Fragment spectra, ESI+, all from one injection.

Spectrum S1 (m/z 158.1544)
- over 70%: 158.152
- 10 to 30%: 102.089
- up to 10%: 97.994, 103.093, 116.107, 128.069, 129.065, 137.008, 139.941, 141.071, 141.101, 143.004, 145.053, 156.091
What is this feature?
Tentative composition C9H20NO+. This spectrum alone may not be enough to confirm it. Observed at 3.3 min.

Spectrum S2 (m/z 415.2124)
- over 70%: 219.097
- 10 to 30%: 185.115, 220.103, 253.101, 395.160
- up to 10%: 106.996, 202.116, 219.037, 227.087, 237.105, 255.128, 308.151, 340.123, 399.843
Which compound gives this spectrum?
Ion formula C22H32NaO6+; adduct and structure open. A better scan would help confirm this. (p = 0.93). Observed at 2.7 min.
Annotated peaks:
- 106.996 C2H3O5+
- 219.097 C11H16NaO3+

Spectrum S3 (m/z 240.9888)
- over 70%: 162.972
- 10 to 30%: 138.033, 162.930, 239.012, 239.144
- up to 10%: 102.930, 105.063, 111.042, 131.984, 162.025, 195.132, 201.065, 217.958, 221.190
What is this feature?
Reads as inorganic or metal-containing ion. A better scan would help confirm this. (p = 0.75). Observed at 1.6 min.

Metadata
Source: Cyanobacteria
MS platform: maXis
Preparation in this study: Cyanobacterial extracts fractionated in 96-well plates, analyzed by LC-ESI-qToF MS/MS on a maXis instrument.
Method: LC-ESI-qToF MS/MS, maXis
Project: Cyanobacteria
Repository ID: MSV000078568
